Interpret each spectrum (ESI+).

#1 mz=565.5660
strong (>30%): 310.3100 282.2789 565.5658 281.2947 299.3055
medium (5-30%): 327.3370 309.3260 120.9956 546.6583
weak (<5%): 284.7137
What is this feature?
[M+H]+ of C36H72N2O2; probably N-[2-(hexadecanoylamino)ethyl]octadecanamide, CCCCCCCCCCCCCCCCCC(=O)NCCNC(=O)CCCCCCCCCCCCCCC or a near isomer. tR 13.8 min.
Ranked candidates for C36H72N2O2 [M+H]+: N-[2-(hexadecanoylamino)ethyl]octadecanamide, CCCCCCCCCCCCCCCCCC(=O)NCCNC(=O)CCCCCCCCCCCCCCC 0.73; other 0.27
Annotated peaks: 282.2789 C18H36NO+; 299.3055 C18H39N2O+; 310.3100 C20H40NO+; 327.3370 C20H43N2O+; 565.5658 precursor

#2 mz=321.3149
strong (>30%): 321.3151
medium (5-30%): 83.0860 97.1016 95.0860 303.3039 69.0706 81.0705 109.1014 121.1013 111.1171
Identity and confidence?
Best ion formula, uncertain: C22H41O+. This scan alone may not settle the call. tR 13.8 min.
Annotated peaks: 69.0706 C5H9+; 81.0705 C6H9+; 83.0860 C6H11+; 95.0860 C7H11+; 97.1016 C7H13+; 109.1014 C8H13+; 111.1171 C8H15+; 121.1013 C9H13+; 321.3151 precursor

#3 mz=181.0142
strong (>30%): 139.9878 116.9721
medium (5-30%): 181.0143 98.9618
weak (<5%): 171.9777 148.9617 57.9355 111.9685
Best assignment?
Likely inorganic or metal-containing ion. tR 13.8 min.

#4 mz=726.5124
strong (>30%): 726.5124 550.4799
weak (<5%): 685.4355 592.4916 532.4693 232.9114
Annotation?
Ion C38H73NNaO10+, likely [M+Na]+ of C38H73NO10; structure open. tR 13.8 min.
Ranked candidates for C38H73NO10 [M+Na]+: Alpha-Galactouronosylceramide II, CCCCCCCCCCCCCCCC(O)C(COC1OC(C(=O)O)C(O)C(O)C1O)NC(=O)C(O)CCCCCCCCCCCC 0.39; CCCCCCCCCCCCCCC(O)C(O)C(COC1OC(C(=O)O)C(O)C(O)C1O)NC(=O)CCCCCCCCCCCCC (in silico) 0.07; other 0.54
Annotated peaks: 550.4799 C32H65NNaO4+; 726.5124 precursor

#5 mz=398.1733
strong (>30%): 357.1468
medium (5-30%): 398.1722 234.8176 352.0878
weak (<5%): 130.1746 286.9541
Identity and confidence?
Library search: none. Ranked ion formulas (unconfirmed): C24H25NNaO3+ 0.15. tR 13.9 min.

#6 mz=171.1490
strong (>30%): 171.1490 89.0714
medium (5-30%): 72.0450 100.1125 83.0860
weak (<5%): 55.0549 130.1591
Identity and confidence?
Ion C9H19N2O+, likely [M+H]+ of C9H18N2O; structure open. tR 13.9 min.
Ranked candidates for C9H18N2O [M+H]+: 3-Cyclohexyl-1,1-dimethylurea, CN(C)C(=O)NC1CCCCC1 0.28; other 0.72
Annotated peaks: 72.0450 C3H6NO+; 83.0860 C6H11+; 89.0714 C3H9N2O+; 100.1125 C6H14N+; 171.1490 precursor

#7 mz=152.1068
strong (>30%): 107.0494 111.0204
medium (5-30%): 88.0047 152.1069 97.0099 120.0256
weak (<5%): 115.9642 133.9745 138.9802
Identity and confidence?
Best ion formula, uncertain: C9H14NO+. tR 13.9 min.

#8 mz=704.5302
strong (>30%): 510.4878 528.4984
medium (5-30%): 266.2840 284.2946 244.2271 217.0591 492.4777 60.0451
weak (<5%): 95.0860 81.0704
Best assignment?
Tentatively Alpha-Galactouronosylceramide II, CCCCCCCCCCCCCCCC(O)C(COC1OC(C(=O)O)C(O)C(O)C1O)NC(=O)C(O)CCCCCCCCCCCC or a related isomer (C38H73NO10, [M+H]+). tR 13.9 min.
Ranked candidates for C38H73NO10 [M+H]+: Alpha-Galactouronosylceramide II, CCCCCCCCCCCCCCCC(O)C(COC1OC(C(=O)O)C(O)C(O)C1O)NC(=O)C(O)CCCCCCCCCCCC 0.70; other 0.30
Annotated peaks: 60.0451 C2H6NO+; 81.0704 C6H9+; 95.0860 C7H11+; 244.2271 C14H30NO2+; 266.2840 C18H36N+; 284.2946 C18H38NO+; 492.4777 C32H62NO2+; 510.4878 C32H64NO3+; 528.4984 C32H66NO4+

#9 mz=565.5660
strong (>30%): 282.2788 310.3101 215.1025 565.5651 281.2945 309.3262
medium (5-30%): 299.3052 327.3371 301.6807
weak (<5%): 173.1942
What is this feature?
Tentatively N-[2-(hexadecanoylamino)ethyl]octadecanamide, CCCCCCCCCCCCCCCCCC(=O)NCCNC(=O)CCCCCCCCCCCCCCC or a related isomer (C36H72N2O2, [M+H]+). tR 13.9 min.
Ranked candidates for C36H72N2O2 [M+H]+: N-[2-(hexadecanoylamino)ethyl]octadecanamide, CCCCCCCCCCCCCCCCCC(=O)NCCNC(=O)CCCCCCCCCCCCCCC 0.62; other 0.38
Annotated peaks: 282.2788 C18H36NO+; 309.3262 C20H41N2+; 310.3101 C20H40NO+; 327.3371 C20H43N2O+; 565.5651 precursor

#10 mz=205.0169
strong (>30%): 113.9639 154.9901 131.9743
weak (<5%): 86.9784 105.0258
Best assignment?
Reads as iron adduct ion (FeC7H9N4+). tR 14.0 min.

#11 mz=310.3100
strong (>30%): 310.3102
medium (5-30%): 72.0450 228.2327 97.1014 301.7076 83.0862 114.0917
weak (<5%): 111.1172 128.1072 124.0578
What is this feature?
Best ion formula, uncertain: C20H40NO+. Possibly formed in the source. tR 14.0 min.
Annotated peaks: 72.0450 C3H6NO+; 83.0862 C6H11+; 97.1014 C7H13+; 111.1172 C8H15+; 114.0917 C6H12NO+; 128.1072 C7H14NO+; 228.2327 C14H30NO+; 310.3102 precursor

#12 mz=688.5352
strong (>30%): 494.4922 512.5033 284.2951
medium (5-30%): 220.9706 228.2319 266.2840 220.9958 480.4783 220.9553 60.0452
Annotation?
Ion formula C38H74NO9+; adduct and structure open. tR 14.0 min.

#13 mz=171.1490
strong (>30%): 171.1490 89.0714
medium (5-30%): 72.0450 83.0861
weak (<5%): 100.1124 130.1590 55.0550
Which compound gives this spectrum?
Ion C9H19N2O+, likely [M+H]+ of C9H18N2O; structure open. tR 14.0 min.
Ranked candidates for C9H18N2O [M+H]+: 3-Cyclohexyl-1,1-dimethylurea, CN(C)C(=O)NC1CCCCC1 0.28; other 0.72
Annotated peaks: 72.0450 C3H6NO+; 83.0861 C6H11+; 89.0714 C3H9N2O+; 100.1124 C6H14N+; 171.1490 precursor

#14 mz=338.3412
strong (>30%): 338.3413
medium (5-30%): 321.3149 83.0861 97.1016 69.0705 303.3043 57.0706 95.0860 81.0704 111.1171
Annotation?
Ion C22H44NO+, likely [M+H]+ of C22H43NO; structure open. tR 14.0 min.
Annotated peaks: 57.0706 C4H9+; 69.0705 C5H9+; 81.0704 C6H9+; 83.0861 C6H11+; 95.0860 C7H11+; 97.1016 C7H13+; 111.1171 C8H15+; 303.3043 C22H39+; 321.3149 C22H41O+; 338.3413 precursor

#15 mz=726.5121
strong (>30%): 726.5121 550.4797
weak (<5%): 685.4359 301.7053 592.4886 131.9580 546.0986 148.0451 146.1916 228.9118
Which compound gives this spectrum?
Ion formula C38H73NNaO10+; adduct and structure open. Another ion of the same compound would help confirm this. tR 14.0 min.

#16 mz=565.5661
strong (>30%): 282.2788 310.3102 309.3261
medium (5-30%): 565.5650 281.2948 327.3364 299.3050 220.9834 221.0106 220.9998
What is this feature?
[M+H]+ of C36H72N2O2; probably N-[2-(hexadecanoylamino)ethyl]octadecanamide, CCCCCCCCCCCCCCCCCC(=O)NCCNC(=O)CCCCCCCCCCCCCCC or a near isomer. tR 14.0 min.
Ranked candidates for C36H72N2O2 [M+H]+: N-[2-(hexadecanoylamino)ethyl]octadecanamide, CCCCCCCCCCCCCCCCCC(=O)NCCNC(=O)CCCCCCCCCCCCCCC 0.72; other 0.28
Annotated peaks: 281.2948 C18H37N2+; 282.2788 C18H36NO+; 309.3261 C20H41N2+; 310.3102 C20H40NO+; 565.5650 precursor

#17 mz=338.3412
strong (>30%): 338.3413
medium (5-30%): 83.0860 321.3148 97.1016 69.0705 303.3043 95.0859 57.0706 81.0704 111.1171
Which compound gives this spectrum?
Ion C22H44NO+, likely [M+H]+ of C22H43NO; structure open. tR 14.1 min.
Annotated peaks: 57.0706 C4H9+; 69.0705 C5H9+; 81.0704 C6H9+; 83.0860 C6H11+; 95.0859 C7H11+; 97.1016 C7H13+; 111.1171 C8H15+; 303.3043 C22H39+; 321.3148 C22H41O+; 338.3413 precursor

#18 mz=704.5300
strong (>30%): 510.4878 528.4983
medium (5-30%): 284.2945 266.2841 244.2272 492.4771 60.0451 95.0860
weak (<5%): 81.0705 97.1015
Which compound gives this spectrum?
Tentatively Alpha-Galactouronosylceramide II, CCCCCCCCCCCCCCCC(O)C(COC1OC(C(=O)O)C(O)C(O)C1O)NC(=O)C(O)CCCCCCCCCCCC or a related isomer (C38H73NO10, [M+H]+). tR 14.1 min.
Ranked candidates for C38H73NO10 [M+H]+: Alpha-Galactouronosylceramide II, CCCCCCCCCCCCCCCC(O)C(COC1OC(C(=O)O)C(O)C(O)C1O)NC(=O)C(O)CCCCCCCCCCCC 0.70; other 0.30
Annotated peaks: 60.0451 C2H6NO+; 95.0860 C7H11+; 244.2272 C14H30NO2+; 266.2841 C18H36N+; 284.2945 C18H38NO+; 492.4771 C32H62NO2+; 510.4878 C32H64NO3+; 528.4983 C32H66NO4+

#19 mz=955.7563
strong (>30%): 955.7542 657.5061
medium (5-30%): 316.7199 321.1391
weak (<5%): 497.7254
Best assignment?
Best ion formula, uncertain: C57H104NaO9+. tR 14.1 min.
Annotated peaks: 657.5061 C39H70NaO6+; 955.7542 precursor

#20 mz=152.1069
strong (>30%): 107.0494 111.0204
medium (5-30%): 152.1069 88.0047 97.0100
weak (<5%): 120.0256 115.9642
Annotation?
Best ion formula, uncertain: C9H14NO+. tR 14.1 min.
Annotated peaks: 107.0494 C7H7O+; 152.1069 precursor

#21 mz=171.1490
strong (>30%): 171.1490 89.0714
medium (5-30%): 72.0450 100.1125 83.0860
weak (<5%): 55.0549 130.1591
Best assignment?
Ion C9H19N2O+, likely [M+H]+ of C9H18N2O; structure open. tR 14.2 min.
Ranked candidates for C9H18N2O [M+H]+: 3-Cyclohexyl-1,1-dimethylurea, CN(C)C(=O)NC1CCCCC1 0.28; other 0.72
Annotated peaks: 72.0450 C3H6NO+; 83.0860 C6H11+; 89.0714 C3H9N2O+; 100.1125 C6H14N+; 171.1490 precursor

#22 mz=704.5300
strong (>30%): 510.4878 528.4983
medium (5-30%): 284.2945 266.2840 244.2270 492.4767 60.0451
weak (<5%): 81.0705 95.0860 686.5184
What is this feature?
Tentatively Alpha-Galactouronosylceramide II, CCCCCCCCCCCCCCCC(O)C(COC1OC(C(=O)O)C(O)C(O)C1O)NC(=O)C(O)CCCCCCCCCCCC or a related isomer (C38H73NO10, [M+H]+). Class: Sphingolipids. tR 14.2 min.
Ranked candidates for C38H73NO10 [M+H]+: Alpha-Galactouronosylceramide II, CCCCCCCCCCCCCCCC(O)C(COC1OC(C(=O)O)C(O)C(O)C1O)NC(=O)C(O)CCCCCCCCCCCC 0.70; other 0.30
Annotated peaks: 60.0451 C2H6NO+; 244.2270 C14H30NO2+; 266.2840 C18H36N+; 284.2945 C18H38NO+; 510.4878 C32H64NO3+; 528.4983 C32H66NO4+

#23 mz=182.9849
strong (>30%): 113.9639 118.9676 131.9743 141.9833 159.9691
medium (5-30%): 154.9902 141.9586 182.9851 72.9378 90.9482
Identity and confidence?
Reads as iron adduct ion (FeC5H7N2O2+). tR 14.2 min.

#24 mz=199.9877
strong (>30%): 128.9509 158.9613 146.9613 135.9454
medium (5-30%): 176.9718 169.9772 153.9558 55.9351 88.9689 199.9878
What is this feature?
Likely inorganic or metal-containing ion. tR 14.2 min.

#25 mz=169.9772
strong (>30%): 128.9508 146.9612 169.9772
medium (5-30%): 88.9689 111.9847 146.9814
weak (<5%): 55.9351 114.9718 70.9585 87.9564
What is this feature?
Likely inorganic or metal-containing ion. tR 14.2 min.

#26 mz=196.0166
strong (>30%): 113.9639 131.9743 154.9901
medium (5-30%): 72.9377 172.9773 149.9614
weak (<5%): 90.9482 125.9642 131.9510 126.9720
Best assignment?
Likely inorganic or metal-containing ion. tR 14.2 min.

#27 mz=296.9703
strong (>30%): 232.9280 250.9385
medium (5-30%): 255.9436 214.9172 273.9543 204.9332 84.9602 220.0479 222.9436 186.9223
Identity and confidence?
Likely inorganic or metal-containing ion. tR 14.2 min.

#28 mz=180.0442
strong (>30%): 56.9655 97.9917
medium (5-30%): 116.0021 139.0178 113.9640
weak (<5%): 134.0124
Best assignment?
Reads as calcium adduct ion (CaC6H10N3O+). tR 14.2 min.

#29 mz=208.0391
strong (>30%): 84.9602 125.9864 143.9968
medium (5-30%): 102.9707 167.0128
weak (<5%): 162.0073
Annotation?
Reads as calcium adduct ion (CaC7H10N3O2+). tR 14.2 min.

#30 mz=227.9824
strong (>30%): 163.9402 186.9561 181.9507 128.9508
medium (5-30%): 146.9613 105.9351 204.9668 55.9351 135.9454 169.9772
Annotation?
Likely inorganic or metal-containing ion. tR 14.2 min.

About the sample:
Source given for the study: environmental samples
Sample: method: laboratory 8; extract: PPL solid-phase extraction; material: algae extract 5% in marine DOM
Study: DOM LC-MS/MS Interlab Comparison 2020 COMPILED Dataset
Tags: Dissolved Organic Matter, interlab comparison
